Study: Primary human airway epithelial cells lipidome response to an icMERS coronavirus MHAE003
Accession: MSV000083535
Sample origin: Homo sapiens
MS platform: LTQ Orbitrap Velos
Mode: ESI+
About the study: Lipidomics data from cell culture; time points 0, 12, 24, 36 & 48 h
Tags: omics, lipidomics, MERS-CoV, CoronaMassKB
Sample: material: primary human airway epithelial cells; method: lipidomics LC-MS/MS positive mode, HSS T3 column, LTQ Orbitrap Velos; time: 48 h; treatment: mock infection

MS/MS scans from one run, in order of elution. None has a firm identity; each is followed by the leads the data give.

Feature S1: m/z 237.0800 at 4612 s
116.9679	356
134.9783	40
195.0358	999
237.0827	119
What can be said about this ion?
Probably not a sample metabolite as such: calcium adduct ion, CaC8H21O3S+. Estimated probability 0.93.

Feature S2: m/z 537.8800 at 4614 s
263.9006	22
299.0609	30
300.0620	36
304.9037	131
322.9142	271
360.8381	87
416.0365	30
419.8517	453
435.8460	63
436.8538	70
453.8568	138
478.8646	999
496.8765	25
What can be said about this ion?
Reads as inorganic or metal-containing ion. Estimated probability 0.80.

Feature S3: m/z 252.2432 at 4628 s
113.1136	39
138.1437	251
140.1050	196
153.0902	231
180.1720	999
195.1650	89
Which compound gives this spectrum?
Composition C15H30N3+; not identified further. This scan alone may not settle the call. Some main peaks are unassigned, so the spectrum may be mixed.

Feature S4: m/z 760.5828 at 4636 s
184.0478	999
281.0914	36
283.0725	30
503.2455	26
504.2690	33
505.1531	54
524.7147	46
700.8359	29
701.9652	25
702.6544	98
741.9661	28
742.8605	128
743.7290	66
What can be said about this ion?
Best ion formula, uncertain: C42H83NO8P+. This scan alone may not settle the call.

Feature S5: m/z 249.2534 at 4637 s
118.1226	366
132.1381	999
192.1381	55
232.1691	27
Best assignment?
Low-mass fragments fit 132.1381 C7H18NO+, 118.1226 C6H16NO+.

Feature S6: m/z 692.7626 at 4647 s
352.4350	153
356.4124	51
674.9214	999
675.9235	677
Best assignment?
Reads as inorganic or metal-containing ion. Estimated probability 0.80.

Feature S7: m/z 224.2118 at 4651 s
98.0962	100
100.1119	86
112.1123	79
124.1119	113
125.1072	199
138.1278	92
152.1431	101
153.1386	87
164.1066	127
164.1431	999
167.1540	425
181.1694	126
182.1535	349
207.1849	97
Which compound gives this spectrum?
Ion C13H26N3+, likely [M+H]+ of C13H25N3; structure open. Estimated probability 0.87.
Annotated peaks: 98.0962: C6H12N+ | 100.1119: C6H14N+ | 112.1123: C7H14N+ | 124.1119: C8H14N+ | 125.1072: C7H13N2+ loss of C6H13N | 138.1278: C9H16N+ loss of C4H10N2 | 152.1431: C10H18N+ loss of C3H8N2 | 153.1386: C9H17N2+ loss of C4H9N | 164.1431: C11H18N+ loss of C2H8N2 | 167.1540: C10H19N2+ loss of C3H7N | 181.1694: C11H21N2+ loss of C2H5N | 207.1849: C13H23N2+ loss of NH3
Possible structures for C13H25N3 [M+H]+ (probability): 0.11 CC(C)C1N2CC3(C)CN1CC(C)(C2)C3N | 0.89 none of these

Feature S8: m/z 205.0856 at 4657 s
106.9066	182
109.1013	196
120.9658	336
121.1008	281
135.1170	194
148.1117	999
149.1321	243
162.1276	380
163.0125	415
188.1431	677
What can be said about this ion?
Best ion formula, uncertain: C12H13O3+. This scan alone may not settle the call.

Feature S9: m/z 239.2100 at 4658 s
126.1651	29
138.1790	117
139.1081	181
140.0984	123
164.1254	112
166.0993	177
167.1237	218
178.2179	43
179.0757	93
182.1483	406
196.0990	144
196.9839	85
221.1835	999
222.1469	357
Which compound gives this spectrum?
Composition C14H27N2O+; not identified further. This scan alone may not settle the call. Some main peaks are unassigned, so the spectrum may be mixed.

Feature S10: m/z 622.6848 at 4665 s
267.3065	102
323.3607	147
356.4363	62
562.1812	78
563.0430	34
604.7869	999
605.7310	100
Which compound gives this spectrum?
Best ion formula, uncertain: C42H88NO+.

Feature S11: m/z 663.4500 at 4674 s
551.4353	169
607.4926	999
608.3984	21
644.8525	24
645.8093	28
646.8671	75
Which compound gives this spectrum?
Best ion formula, uncertain: C42H64O4P+. This scan alone may not settle the call. Some main peaks are unassigned, so the spectrum may be mixed.

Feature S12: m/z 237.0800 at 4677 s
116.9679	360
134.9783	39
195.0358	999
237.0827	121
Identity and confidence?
Probably not a sample metabolite as such: calcium adduct ion, CaC8H21O3S+. Estimated probability 0.93.

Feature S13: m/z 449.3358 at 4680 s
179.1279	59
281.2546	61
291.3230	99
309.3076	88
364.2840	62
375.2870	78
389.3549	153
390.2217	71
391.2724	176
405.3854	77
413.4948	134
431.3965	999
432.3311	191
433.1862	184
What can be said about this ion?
Best ion formula, uncertain: C26H45N2O4+. This scan alone may not settle the call.

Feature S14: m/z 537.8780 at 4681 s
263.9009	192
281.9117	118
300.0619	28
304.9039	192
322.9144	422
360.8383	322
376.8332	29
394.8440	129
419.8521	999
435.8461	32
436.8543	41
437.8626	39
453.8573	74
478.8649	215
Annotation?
Reads as inorganic or metal-containing ion. Estimated probability 0.80.

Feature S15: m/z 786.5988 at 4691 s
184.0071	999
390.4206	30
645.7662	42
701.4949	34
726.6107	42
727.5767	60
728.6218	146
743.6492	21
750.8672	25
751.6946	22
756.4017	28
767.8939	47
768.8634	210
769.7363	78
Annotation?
Best ion formula, uncertain: C44H85NO8P+. This scan alone may not settle the call. Estimated probability 0.85.

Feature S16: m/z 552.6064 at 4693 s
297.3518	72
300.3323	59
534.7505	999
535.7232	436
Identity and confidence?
Best ion formula, uncertain: C37H78NO+.

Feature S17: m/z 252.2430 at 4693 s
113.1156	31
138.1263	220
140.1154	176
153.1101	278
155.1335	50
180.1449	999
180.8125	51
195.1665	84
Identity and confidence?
Composition C15H30N3+; not identified further. This scan alone may not settle the call. Some main peaks are unassigned, so the spectrum may be mixed.

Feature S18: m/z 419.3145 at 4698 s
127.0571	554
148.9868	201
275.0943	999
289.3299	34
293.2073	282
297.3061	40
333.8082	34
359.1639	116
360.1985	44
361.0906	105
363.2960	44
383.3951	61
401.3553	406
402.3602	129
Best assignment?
Best ion formula, uncertain: C26H43O4+. This scan alone may not settle the call. Some main peaks are unassigned, so the spectrum may be mixed.

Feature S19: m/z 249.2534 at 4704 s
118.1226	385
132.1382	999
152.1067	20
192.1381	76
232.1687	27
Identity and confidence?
Low-mass fragments fit 132.1382 C7H18NO+, 118.1226 C6H16NO+.

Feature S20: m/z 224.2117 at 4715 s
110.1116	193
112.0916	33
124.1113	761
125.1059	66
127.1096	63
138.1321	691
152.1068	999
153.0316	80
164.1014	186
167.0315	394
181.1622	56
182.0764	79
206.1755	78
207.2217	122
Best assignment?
Composition C13H26N3+; not identified further. This scan alone may not settle the call. Some main peaks are unassigned, so the spectrum may be mixed.

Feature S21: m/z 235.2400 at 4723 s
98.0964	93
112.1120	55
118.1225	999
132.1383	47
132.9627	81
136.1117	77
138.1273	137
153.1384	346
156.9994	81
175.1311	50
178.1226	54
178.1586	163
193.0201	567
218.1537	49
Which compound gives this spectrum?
The ion at 118.1225 would be the monomer if this is a proton-bound dimer.

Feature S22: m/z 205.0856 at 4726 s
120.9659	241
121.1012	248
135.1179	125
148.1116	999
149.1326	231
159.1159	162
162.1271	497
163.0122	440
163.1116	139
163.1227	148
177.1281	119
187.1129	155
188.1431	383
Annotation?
Best ion formula, uncertain: C12H13O3+. This scan alone may not settle the call.

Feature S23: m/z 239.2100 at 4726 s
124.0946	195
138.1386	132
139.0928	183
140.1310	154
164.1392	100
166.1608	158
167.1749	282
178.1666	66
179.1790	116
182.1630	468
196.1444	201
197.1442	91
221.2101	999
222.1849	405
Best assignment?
Best ion formula, uncertain: C14H27N2O+. This scan alone may not settle the call. Some main peaks are unassigned, so the spectrum may be mixed.

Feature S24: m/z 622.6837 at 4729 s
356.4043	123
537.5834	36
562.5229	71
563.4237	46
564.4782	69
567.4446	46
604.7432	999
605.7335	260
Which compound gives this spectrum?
Best ion formula, uncertain: C42H88NO+. This scan alone may not settle the call.

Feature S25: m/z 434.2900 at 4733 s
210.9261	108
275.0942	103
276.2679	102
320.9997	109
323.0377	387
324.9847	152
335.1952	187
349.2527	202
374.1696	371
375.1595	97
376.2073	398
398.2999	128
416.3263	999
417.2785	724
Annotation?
Best ion formula, uncertain: C25H40NO5+. Some main peaks are unassigned, so the spectrum may be mixed.

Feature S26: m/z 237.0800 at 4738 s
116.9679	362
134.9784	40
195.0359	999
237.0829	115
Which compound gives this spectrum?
Probably not a sample metabolite as such: calcium adduct ion, CaC8H21O3S+. Estimated probability 0.93.

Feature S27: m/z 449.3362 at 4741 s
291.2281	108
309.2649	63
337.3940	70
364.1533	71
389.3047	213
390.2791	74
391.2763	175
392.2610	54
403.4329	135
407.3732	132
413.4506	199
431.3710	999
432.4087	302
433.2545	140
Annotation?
Best ion formula, uncertain: C26H45N2O4+. This scan alone may not settle the call. Some main peaks are unassigned, so the spectrum may be mixed.

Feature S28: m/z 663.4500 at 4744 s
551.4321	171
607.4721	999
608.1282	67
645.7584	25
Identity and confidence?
Composition C42H64O4P+; not identified further. This scan alone may not settle the call.

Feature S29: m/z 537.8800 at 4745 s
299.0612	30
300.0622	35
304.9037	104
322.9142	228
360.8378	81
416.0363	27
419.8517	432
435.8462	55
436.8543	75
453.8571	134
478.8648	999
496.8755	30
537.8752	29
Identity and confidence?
Reads as inorganic or metal-containing ion. Estimated probability 0.80.
